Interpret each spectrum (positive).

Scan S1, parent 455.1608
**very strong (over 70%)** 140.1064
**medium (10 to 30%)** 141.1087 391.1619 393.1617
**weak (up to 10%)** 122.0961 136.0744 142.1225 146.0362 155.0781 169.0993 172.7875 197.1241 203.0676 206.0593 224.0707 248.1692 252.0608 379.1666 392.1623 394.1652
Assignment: Low-mass fragments fit 142.1225 C8H16NO+, 122.0961 C8H12N+. No confident formula. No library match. It comes off at 2.8 min.

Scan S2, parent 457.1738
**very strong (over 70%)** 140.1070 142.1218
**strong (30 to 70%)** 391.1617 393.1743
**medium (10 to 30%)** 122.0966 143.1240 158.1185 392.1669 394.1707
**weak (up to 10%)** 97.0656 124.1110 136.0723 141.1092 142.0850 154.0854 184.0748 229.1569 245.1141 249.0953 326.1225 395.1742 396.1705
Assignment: Low-mass fragments fit 140.1070 C8H14NO+, 124.1110 C8H14N+, 122.0966 C8H12N+. No confident formula. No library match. It comes off at 2.5 min.

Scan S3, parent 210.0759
**very strong (over 70%)** 108.0438 [C6H6NO+] 136.0389 [C7H6NO2+ (C3H6O2 lost)]
**strong (30 to 70%)** 192.0654 [C10H10NO3+ (H2O lost)]
**weak (up to 10%)** 98.0623 109.0471 111.0904 137.0440 138.0455 164.0686 193.0690 210.0758 [C10H12NO4+ precursor]
Assignment: Ion C10H12NO4+, likely [M+H]+ of C10H11NO4; structure open. This scan alone may not settle the call. Confidence 0.72. It comes off at 3.0 min.

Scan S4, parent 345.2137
**very strong (over 70%)** 148.0380 166.0497 [C8H8NO3+]
**strong (30 to 70%)** 200.1389 [C9H18N3O2+] 307.0715
**medium (10 to 30%)** 127.0854 [C6H11N2O+] 129.1029 [C6H13N2O+] 135.0314 [C7H5NO2+•] 136.0379 [C5H4N4O+•] 137.0556 [C3H9N2O4+] 138.0900 141.1022 [C7H13N2O+] 149.0445 152.0719 155.1186 166.0847 [C7H10N4O+•] 167.0527 169.0977 [C8H13N2O2+] 183.1125 [C9H15N2O2+] 186.1233 [C8H16N3O2+] 194.0407 213.1606 325.0761
Assignment: Ion C15H29N4O5+, likely [M+H]+ of C15H28N4O5; structure open. This scan alone may not settle the call. Confidence 0.85. It comes off at 2.4 min.
Candidates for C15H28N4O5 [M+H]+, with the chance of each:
- Asn-Val-Leu, CC(C)CC(NC(=O)C(NC(=O)C(N)CC(N)=O)C(C)C)C(=O)O: 0.15
- Asn-Val-Ile, CCC(C)C(NC(=O)C(NC(=O)C(N)CC(N)=O)C(C)C)C(=O)O: 0.04
- not listed: 0.81

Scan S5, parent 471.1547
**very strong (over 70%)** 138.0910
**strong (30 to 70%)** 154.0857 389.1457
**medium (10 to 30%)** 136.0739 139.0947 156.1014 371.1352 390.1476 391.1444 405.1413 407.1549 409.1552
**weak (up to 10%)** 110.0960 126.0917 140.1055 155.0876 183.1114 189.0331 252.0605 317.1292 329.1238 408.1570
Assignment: Low-mass fragments fit 126.0917 C7H12NO+, 110.0960 C7H12N+. No confident formula. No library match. It comes off at 3.0 min.

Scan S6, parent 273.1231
**very strong (over 70%)** 255.1122 [C15H15N2O2+ (H2O lost)]
**strong (30 to 70%)** 211.1232 [C14H15N2+ (CH2O3 lost)]
**medium (10 to 30%)** 137.0596 [C8H9O2+] 140.0175 212.1238 227.1173 [C14H15N2O+ (CH2O2 lost)] 256.1136 273.1222 [C15H17N2O3+ precursor]
**weak (up to 10%)** 120.0821 123.0441 [C7H7O2+] 126.0412 141.0134 142.0652 [C10H8N+] 144.0790 158.0743 158.0901 160.9522 163.0842 166.9772 208.0312 218.1156 239.0279
Assignment: Ion C15H17N2O3+, likely [M+H]+ of C15H16N2O3; structure open. Confidence 0.79. It comes off at 2.3 min.

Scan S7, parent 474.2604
**very strong (over 70%)** 222.1128 [C12H16NO3+ (*CCCNC(=O)CCc1ccc(O)c(O)c1)]
**strong (30 to 70%)** 474.2599 [C25H36N3O6+ precursor]
**medium (10 to 30%)** 165.0545 [C9H9O3+ (*C(=O)CCc1ccc(O)c(O)c1)] 223.1155
**weak (up to 10%)** 123.0441 [C7H7O2+ (*Cc1ccc(O)c(O)c1)] 236.1275 [C13H18NO3+ (*CCCCNC(=O)CCc1ccc(O)c(O)c1)]
Assignment: [M+H]+ of C25H35N3O6, probably Di-dihydrocaffeoyl spermidine, O=C(CCc1ccc(O)c(O)c1)NCCCCNCCCNC(=O)CCc1ccc(O)c(O)c1. Class: Phenols. Confidence 0.81. It comes off at 3.1 min.
Candidates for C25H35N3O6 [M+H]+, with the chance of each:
- Di-dihydrocaffeoyl spermidine, O=C(CCc1ccc(O)c(O)c1)NCCCCNCCCNC(=O)CCc1ccc(O)c(O)c1: 0.81
- NCCCCN(CCCNC(=O)CCc1ccc(O)c(O)c1)C(=O)CCc1ccc(O)c(O)c1: 0.06
- NCCCNCCCCN(C(=O)CCc1ccc(O)c(O)c1)C(=O)CCc1ccc(O)c(O)c1: 0.03
- NCCCN(CCCCNC(=O)CCc1ccc(O)c(O)c1)C(=O)CCc1ccc(O)c(O)c1: 0.03
- not listed: 0.07

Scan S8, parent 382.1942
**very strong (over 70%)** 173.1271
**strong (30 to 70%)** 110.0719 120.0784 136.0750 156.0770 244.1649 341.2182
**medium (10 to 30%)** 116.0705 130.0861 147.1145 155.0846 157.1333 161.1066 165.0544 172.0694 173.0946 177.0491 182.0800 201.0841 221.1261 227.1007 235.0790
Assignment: Low-mass fragments fit 161.1066 C10H13N2+, 157.1333 C8H17N2O+, 155.0846 C12H11+, 130.0861 C6H12NO2+, 116.0705 C5H10NO2+. No confident formula. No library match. It comes off at 2.8 min.

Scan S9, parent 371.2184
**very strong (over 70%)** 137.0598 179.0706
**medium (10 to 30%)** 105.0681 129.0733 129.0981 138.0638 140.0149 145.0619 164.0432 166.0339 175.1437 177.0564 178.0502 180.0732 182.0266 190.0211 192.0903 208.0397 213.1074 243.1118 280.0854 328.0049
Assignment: Best ion formula, uncertain: C21H32NaO4+. Some main peaks are unassigned, so the spectrum may be mixed. It comes off at 2.4 min.

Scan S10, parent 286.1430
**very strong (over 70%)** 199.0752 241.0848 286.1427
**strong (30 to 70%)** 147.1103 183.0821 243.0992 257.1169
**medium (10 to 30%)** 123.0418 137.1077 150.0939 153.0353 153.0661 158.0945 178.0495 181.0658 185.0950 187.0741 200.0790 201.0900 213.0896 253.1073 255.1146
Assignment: Ion C17H20NO3+, likely [M+H]+ of C17H19NO3; structure open. It comes off at 2.3 min.

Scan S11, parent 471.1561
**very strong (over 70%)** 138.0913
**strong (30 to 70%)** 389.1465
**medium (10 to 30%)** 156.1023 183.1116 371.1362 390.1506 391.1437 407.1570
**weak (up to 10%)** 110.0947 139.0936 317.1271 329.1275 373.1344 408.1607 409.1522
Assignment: Low-mass fragments fit 156.1023 C8H14NO2+, 138.0913 C8H12NO+. No confident formula. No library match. It comes off at 2.8 min.

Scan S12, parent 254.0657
**very strong (over 70%)** 218.0442 [C11H8NO4+ (2 H2O lost)]
**strong (30 to 70%)** 136.0390 [C7H6NO2+] 190.0498 [C10H8NO3+ (CH2O2 + H2O lost)]
**medium (10 to 30%)** 108.0436 [C6H6NO+] 134.0222 134.0583 148.0379 152.0349 162.0546 [C9H8NO2+ (C2H4O4 lost)] 178.0497 [C9H8NO3+ (C2H4O3 lost)] 236.0518
**weak (up to 10%)** 106.0655 [C7H8N+] 120.0424 132.0430 154.0476 164.0707 [C9H10NO2+ (C2H2O4 lost)] 176.0327 [C9H6NO3+ (C2H6O3 lost)] 192.0651 [C10H10NO3+ (CH2O3 lost)] 219.0486
Assignment: Tentatively 5-(3-carboxypropanoylamino)-2-hydroxybenzoic acid, O=C(O)CCC(=O)Nc1ccc(O)c(C(=O)O)c1 (C11H11NO6, [M+H]+). Class: Benzene and substituted derivatives. Confidence 0.65. It comes off at 2.6 min.
Candidates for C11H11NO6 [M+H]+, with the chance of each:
- 5-(3-carboxypropanoylamino)-2-hydroxybenzoic acid, O=C(O)CCC(=O)Nc1ccc(O)c(C(=O)O)c1: 0.65
- not listed: 0.35

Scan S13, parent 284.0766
**very strong (over 70%)** 148.0388 [C8H6NO2+]
**strong (30 to 70%)** 166.0491 [C8H8NO3+]
**medium (10 to 30%)** 120.0433 [C7H6NO+] 131.0492 [C9H7O+] 149.0421 194.0453 [C9H8NO4+ (C3H6O3 lost)]
**weak (up to 10%)** 118.0645 [C8H8N+] 120.0807 [C8H10N+] 121.0485 130.0861 135.0321 138.0905 [C8H12NO+] 142.0633 146.0595 [C9H8NO+] 146.0882 150.0474 164.0299 181.0525 268.1319 269.1276
Assignment: Best ion formula, uncertain: C12H14NO7+. Confidence 0.53. It comes off at 2.8 min.

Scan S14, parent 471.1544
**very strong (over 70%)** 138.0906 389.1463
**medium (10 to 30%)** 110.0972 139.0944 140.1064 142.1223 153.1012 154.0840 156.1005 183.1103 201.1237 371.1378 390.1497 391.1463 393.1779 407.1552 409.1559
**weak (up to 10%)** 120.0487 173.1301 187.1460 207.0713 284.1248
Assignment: No confident formula. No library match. It comes off at 2.8 min.

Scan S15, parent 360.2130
**very strong (over 70%)** 183.1133 [C9H15N2O2+] 201.1223 [C9H17N2O3+]
**strong (30 to 70%)** 120.0791 148.0386 [C8H6NO2+] 152.0697 [C8H10NO2+] 166.0514 [C11H6N2+•] 196.1451 197.1270 [C10H17N2O2+] 219.1480 [C13H19N2O+]
**medium (10 to 30%)** 101.0709 [C4H9N2O+] 118.0859 [C5H12NO2+] 120.0465 129.1011 [C6H13N2O+] 155.1165 [C8H15N2O+] 156.1012 [C8H14NO2+] 178.0473 180.0655 [C9H10NO3+] 214.1529 224.1369 265.1601 269.1219 340.1235
Assignment: Ion C16H30N3O6+, likely [M+H]+ of C16H29N3O6; structure open. This scan alone may not settle the call. Confidence 0.85. It comes off at 2.4 min.

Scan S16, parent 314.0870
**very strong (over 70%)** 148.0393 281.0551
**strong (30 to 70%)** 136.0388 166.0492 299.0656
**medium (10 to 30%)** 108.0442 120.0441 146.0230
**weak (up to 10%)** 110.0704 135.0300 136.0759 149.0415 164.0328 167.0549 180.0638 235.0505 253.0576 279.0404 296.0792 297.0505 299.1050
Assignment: Low-mass fragments fit 110.0704 C5H8N3+, 108.0442 C6H6NO+. Formula candidates: C14H12N5O4+, score 0.17. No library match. It comes off at 2.9 min.

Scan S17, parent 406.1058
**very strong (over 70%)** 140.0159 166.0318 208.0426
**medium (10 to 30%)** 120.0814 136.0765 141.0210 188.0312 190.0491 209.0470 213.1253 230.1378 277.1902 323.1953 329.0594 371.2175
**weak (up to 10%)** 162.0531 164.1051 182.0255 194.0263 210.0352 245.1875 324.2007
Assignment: Low-mass fragments fit 120.0814 C8H10N+. No confident formula. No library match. It comes off at 2.7 min.

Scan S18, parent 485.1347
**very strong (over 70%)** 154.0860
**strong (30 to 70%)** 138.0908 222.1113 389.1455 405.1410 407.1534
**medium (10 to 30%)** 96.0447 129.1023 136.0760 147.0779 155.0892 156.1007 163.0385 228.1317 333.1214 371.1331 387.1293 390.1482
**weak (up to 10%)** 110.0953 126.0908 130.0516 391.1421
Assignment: Likely metal adduct ion. Confidence 0.54. It comes off at 3.1 min.

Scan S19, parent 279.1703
**very strong (over 70%)** 120.0807 [C8H10N+]
**medium (10 to 30%)** 103.0542 [C8H7+] 121.0841
**weak (up to 10%)** 200.0344
Assignment: Tentatively 2-[[(2S)-2-amino-3-phenylpropanoyl]amino]hexanoic acid, CCCCC(NC(=O)C(N)Cc1ccccc1)C(=O)O or a related isomer (C15H22N2O3, [M+H]+). Class: Carboxylic acids and derivatives. Confidence 0.52. It comes off at 3.0 min.

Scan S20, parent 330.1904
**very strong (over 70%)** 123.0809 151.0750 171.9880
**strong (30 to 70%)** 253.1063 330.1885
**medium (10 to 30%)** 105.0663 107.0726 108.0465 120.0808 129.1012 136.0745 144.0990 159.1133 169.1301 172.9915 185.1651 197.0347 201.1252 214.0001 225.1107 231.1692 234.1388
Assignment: Best ion formula, uncertain: C16H28NO6+. It comes off at 3.1 min.

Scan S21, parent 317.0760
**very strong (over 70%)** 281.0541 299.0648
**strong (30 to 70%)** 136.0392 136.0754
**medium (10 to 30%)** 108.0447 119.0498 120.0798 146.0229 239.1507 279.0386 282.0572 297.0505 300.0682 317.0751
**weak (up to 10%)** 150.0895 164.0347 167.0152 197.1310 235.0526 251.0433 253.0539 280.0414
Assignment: Losses from the precursor: H2O to 299.0648, 2 H2O to 281.0541. Formula candidates: C15H13N2O6+, score 0.88. The first would be C15H12N2O6 as [M+H]+. Assuming C15H13N2O6+: fragments: 299.0648 C15H11N2O5+, 281.0541 C15H9N2O4+, 164.0347 C8H6NO3+, 136.0392 C7H6NO2+, 119.0498 C8H7O+, 108.0447 C6H6NO+. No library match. It comes off at 2.7 min.

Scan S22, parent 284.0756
**very strong (over 70%)** 148.0386 [C8H6NO2+]
**strong (30 to 70%)** 166.0496 [C8H8NO3+]
**medium (10 to 30%)** 103.0545 [C8H7+] 120.0428 131.0499 135.0312 [C7H5NO2+•] 136.0381 [C7H6NO2+] 149.0410 153.0429 163.0763
**weak (up to 10%)** 104.0538 119.0468 121.0603 132.0488 135.0760 149.0606 170.0860 194.0421 210.1059 232.0979 268.1298 269.0578
Assignment: Ion C12H14NO7+, likely [M+H]+ of C12H13NO7; structure open. Confidence 0.77. It comes off at 2.7 min.

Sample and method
Organisms in the study include: Homo sapiens, Rattus norvegicus
MS platform: maXis
Preparation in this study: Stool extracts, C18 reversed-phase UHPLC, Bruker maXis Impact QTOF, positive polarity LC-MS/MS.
Material: stool
Method: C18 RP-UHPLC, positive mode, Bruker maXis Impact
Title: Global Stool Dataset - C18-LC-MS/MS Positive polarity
